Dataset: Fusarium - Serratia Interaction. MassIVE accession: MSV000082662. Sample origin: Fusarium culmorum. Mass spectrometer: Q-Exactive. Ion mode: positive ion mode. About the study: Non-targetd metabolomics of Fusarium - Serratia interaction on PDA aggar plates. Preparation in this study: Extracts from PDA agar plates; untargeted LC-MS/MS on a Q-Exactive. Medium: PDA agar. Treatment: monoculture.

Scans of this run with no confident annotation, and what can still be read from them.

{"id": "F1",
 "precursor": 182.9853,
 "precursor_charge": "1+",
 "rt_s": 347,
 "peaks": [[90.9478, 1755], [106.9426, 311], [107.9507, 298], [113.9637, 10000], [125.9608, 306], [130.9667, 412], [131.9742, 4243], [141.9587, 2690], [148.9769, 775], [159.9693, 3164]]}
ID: Likely inorganic or metal-containing ion.

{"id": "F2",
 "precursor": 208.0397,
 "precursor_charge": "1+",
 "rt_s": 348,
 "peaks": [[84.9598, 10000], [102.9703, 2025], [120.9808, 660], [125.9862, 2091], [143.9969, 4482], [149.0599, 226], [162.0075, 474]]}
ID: Reads as calcium adduct ion (CaC7H10N3O2+).

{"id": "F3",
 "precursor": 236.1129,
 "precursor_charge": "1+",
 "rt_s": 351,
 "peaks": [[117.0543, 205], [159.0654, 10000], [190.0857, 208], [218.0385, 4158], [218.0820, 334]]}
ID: [M+NH4]+ of C9H14O6; best candidate, uncertain: triacetin, CC(=O)OCC(COC(C)=O)OC(C)=O.
Possible structures for C9H14O6 [M+NH4]+ (probability): triacetin, CC(=O)OCC(COC(C)=O)OC(C)=O (0.60); none of these (0.40)
Peak assignments: m/z 159.0654 C7H11O4+ (loss of C2H7NO2)

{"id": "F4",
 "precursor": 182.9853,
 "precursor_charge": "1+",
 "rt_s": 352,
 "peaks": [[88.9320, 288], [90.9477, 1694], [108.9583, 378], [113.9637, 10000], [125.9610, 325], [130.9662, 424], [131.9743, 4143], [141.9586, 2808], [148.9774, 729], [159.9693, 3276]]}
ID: Likely inorganic or metal-containing ion.

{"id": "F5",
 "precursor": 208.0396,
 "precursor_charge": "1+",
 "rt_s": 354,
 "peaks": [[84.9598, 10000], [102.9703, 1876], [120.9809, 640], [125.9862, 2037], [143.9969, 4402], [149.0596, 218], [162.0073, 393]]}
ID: Reads as calcium adduct ion (CaC7H10N3O2+).

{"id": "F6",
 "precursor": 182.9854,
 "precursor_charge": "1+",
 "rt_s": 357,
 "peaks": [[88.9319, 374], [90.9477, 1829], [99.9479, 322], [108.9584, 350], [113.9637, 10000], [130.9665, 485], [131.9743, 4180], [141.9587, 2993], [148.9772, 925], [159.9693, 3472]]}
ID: Likely inorganic or metal-containing ion.

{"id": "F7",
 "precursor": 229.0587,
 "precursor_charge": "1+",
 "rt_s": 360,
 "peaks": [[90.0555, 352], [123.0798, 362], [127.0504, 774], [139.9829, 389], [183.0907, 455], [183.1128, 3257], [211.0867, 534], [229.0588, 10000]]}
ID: Small ions: 127.0504 C5H7N2O2+, 90.0555 C3H8NO2+. Formula: undetermined. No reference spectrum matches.

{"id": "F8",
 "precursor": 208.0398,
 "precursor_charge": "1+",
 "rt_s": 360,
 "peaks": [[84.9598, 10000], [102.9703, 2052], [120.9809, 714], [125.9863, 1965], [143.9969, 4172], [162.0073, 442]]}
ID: Reads as calcium adduct ion (CaC7H10N3O2+).

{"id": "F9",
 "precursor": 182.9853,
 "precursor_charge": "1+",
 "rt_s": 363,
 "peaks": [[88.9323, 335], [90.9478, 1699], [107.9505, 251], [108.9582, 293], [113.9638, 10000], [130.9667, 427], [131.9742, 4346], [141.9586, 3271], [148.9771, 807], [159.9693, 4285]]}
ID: Likely inorganic or metal-containing ion.

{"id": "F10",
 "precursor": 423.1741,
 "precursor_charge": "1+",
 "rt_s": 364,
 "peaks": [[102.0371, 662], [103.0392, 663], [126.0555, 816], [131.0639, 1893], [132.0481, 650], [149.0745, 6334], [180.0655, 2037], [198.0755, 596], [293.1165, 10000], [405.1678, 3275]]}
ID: Small ions: 126.0555 C6H8NO2+, 103.0392 C4H7O3+. Formula: undetermined. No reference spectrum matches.

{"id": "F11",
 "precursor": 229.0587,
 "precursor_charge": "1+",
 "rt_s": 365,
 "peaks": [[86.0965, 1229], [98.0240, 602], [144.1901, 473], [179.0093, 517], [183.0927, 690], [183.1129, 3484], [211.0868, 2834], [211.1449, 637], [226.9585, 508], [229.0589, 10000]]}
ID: Small ions: 98.0240 C4H4NO2+. Formula: undetermined. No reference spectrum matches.

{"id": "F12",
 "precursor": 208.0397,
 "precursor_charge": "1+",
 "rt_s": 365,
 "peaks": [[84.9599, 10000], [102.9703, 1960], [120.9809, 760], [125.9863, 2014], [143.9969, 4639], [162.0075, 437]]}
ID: Reads as calcium adduct ion (CaC7H10N3O2+).

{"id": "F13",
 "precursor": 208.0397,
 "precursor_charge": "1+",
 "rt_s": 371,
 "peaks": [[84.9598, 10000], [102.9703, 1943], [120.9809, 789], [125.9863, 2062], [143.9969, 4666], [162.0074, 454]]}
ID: Reads as calcium adduct ion (CaC7H10N3O2+).

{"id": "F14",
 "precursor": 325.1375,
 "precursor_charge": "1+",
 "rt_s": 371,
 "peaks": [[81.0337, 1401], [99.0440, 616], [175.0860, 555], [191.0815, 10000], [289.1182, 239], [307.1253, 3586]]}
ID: Likely Quinoxalinedione + 2Methyl +, Cc1cc2[nH]c(=O)c(=O)n(CC(O)C(O)C(O)CO)c2cc1C (C15H20N2O6, [M+H]+).
Possible structures for C15H20N2O6 [M+H]+ (probability): Quinoxalinedione + 2Methyl +, Cc1cc2[nH]c(=O)c(=O)n(CC(O)C(O)C(O)CO)c2cc1C (0.84); none of these (0.16)
Peak assignments: m/z 81.0337 C5H5O+; m/z 99.0440 C5H7O2+; m/z 175.0860 C10H11N2O+ (loss of C5H10O5); m/z 191.0815 C10H11N2O2+ (*n1c(=O)c(=O)[nH]c2cc(C)c(C)cc21)

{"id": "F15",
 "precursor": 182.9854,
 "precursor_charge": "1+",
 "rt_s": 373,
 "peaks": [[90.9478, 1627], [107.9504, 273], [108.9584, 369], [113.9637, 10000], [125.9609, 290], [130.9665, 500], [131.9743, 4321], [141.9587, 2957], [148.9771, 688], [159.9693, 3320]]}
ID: Likely inorganic or metal-containing ion.
